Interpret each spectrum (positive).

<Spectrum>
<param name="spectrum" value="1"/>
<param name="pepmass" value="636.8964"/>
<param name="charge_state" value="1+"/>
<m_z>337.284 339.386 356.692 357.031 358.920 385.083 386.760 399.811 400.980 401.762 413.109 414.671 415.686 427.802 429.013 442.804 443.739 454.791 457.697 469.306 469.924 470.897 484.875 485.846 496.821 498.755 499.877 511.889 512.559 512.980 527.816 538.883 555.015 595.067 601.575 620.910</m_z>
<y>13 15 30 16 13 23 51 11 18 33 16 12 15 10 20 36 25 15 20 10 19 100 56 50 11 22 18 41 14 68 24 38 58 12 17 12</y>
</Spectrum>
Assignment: Reads as inorganic or metal-containing ion. Retention time: 41.1 min.

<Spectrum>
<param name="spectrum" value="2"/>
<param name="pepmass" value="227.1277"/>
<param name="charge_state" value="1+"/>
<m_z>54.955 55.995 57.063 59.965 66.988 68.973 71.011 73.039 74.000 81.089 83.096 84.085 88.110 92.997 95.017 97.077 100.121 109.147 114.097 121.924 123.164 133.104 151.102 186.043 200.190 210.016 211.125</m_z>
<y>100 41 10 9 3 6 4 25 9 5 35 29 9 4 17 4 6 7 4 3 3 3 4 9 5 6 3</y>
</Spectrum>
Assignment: Ion formula C12H19O4+; adduct and structure open. This scan alone may not settle the call. Much of the strong signal is not assigned to this ion. Retention time: 41.1 min.

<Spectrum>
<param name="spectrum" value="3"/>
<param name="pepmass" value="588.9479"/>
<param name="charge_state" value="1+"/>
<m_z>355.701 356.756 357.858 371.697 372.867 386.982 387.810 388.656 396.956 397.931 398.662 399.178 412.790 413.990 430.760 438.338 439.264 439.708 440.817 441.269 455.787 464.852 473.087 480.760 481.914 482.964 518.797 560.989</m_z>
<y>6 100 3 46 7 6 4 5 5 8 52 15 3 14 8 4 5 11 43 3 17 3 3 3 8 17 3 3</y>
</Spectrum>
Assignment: Reads as inorganic or metal-containing ion. Retention time: 41.1 min.

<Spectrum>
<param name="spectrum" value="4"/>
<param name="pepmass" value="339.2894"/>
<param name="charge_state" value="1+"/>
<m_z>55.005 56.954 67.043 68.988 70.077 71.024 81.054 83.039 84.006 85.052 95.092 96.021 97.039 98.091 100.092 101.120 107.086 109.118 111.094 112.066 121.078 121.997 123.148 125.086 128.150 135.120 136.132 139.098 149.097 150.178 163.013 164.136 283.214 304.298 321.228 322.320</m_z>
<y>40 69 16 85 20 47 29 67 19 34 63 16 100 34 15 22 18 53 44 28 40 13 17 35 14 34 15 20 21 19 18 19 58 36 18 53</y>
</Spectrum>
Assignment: Ion formula probably C21H39O3+. This scan alone may not settle the call. Much of the strong signal is not assigned to this ion. Retention time: 41.1 min.

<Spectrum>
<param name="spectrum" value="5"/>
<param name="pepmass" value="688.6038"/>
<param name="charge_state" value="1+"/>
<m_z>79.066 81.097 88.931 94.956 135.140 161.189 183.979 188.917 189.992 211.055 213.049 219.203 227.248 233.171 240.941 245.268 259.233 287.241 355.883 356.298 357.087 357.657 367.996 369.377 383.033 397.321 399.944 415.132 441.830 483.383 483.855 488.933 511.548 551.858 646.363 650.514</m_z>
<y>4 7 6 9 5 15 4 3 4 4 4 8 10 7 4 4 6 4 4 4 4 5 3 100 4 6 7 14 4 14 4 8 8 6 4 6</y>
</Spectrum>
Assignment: Ion formula probably C47H78NO2+. This scan alone may not settle the call. Much of the strong signal is not assigned to this ion. Retention time: 41.1 min.

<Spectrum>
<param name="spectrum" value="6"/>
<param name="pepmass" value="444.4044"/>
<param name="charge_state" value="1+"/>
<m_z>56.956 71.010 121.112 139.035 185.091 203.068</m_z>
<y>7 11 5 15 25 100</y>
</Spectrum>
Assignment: Ion formula probably C26H54NO4+. This scan alone may not settle the call. Much of the strong signal is not assigned to this ion. Retention time: 41.1 min.

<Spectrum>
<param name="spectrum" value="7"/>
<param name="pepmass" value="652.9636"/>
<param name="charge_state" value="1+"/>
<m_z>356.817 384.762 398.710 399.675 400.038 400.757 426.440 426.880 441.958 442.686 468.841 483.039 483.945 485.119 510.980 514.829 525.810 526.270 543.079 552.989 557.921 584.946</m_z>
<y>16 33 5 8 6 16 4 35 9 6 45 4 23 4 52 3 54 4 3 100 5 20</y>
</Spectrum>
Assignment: Reads as inorganic or metal-containing ion. Retention time: 41.1 min.

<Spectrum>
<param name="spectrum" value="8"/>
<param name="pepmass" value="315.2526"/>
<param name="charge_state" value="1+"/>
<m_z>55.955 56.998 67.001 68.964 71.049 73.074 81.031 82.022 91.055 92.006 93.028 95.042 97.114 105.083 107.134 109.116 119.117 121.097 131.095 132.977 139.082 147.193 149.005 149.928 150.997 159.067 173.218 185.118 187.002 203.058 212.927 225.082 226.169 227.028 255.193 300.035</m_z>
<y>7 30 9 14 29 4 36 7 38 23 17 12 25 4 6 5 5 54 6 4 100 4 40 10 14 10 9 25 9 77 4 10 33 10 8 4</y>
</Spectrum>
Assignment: Ion formula C18H35O4+; adduct and structure open. This scan alone may not settle the call. Much of the strong signal is not assigned to this ion. Retention time: 41.1 min.

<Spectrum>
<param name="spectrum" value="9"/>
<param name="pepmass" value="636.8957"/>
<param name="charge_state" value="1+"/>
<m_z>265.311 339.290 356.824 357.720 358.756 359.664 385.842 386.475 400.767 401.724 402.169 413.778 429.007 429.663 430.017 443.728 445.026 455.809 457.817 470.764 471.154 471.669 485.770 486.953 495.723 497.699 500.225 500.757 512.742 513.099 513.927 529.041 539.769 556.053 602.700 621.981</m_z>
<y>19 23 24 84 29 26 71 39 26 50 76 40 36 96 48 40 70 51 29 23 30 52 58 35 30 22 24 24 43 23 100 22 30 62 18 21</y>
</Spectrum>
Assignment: Reads as inorganic or metal-containing ion. Retention time: 41.1 min.

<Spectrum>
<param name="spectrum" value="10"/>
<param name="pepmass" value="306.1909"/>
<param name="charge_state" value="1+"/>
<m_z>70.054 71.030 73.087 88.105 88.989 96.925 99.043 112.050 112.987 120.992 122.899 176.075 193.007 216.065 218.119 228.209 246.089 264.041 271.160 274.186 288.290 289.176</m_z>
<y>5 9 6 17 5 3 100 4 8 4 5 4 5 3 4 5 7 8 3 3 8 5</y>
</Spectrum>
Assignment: Ion formula probably C14H28NO6+. Retention time: 41.1 min.
Peak assignments: 112.987: C4HO4+ (loss of C10H27NO2); 99.043: C5H7O2+

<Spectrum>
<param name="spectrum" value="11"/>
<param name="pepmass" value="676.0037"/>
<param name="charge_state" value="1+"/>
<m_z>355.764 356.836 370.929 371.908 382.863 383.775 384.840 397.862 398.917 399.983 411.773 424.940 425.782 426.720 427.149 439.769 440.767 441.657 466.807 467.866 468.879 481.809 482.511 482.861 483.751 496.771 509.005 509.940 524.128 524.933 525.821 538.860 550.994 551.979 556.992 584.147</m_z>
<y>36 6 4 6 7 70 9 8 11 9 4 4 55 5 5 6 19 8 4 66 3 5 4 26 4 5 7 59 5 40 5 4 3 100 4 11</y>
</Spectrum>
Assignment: Reads as inorganic or metal-containing ion. Retention time: 41.1 min.

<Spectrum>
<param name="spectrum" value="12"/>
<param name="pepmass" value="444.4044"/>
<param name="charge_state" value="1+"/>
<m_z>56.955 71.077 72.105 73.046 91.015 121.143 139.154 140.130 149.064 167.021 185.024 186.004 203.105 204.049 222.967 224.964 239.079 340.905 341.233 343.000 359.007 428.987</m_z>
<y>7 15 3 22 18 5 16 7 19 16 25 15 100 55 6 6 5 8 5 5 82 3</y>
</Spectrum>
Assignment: Ion formula probably C26H54NO4+. Much of the strong signal is not assigned to this ion. Retention time: 41.1 min.

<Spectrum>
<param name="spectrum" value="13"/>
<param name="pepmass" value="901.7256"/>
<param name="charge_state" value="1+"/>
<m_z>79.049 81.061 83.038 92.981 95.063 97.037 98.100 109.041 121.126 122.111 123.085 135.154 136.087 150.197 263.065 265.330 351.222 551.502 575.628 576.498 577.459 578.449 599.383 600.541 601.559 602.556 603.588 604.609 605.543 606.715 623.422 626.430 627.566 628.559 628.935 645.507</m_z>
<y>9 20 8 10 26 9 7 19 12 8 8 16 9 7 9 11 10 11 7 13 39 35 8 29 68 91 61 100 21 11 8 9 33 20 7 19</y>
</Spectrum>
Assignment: Ion formula probably C57H98NaO6+. Retention time: 41.1 min.

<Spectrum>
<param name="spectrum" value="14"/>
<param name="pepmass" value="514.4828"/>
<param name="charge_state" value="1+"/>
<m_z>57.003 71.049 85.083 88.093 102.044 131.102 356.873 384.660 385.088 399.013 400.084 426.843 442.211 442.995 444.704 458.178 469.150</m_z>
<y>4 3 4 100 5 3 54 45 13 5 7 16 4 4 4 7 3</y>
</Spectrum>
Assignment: Ion formula probably C31H64NO4+. This scan alone may not settle the call. Much of the strong signal is not assigned to this ion. Retention time: 41.1 min.

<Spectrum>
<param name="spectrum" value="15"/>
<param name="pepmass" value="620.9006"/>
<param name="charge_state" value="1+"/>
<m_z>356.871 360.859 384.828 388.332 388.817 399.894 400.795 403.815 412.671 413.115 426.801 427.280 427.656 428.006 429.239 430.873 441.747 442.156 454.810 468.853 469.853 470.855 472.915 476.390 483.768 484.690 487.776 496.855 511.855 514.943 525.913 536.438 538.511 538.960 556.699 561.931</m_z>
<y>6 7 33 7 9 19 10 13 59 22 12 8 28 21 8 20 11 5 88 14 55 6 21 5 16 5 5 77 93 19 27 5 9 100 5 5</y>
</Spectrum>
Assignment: Reads as inorganic or metal-containing ion. Retention time: 41.1 min.

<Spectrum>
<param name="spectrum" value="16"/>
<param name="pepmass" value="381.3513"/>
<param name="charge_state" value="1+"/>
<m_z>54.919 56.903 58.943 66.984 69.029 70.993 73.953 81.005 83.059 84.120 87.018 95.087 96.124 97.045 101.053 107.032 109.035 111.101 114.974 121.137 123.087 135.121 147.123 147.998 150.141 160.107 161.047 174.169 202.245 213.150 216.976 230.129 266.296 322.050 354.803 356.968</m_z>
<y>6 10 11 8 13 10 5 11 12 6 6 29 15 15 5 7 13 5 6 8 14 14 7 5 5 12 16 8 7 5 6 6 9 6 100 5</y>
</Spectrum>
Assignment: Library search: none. Formula: undetermined. Retention time: 41.1 min.

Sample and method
Organism: Homo sapiens
Instrument: Orbitrap Eclipse
Study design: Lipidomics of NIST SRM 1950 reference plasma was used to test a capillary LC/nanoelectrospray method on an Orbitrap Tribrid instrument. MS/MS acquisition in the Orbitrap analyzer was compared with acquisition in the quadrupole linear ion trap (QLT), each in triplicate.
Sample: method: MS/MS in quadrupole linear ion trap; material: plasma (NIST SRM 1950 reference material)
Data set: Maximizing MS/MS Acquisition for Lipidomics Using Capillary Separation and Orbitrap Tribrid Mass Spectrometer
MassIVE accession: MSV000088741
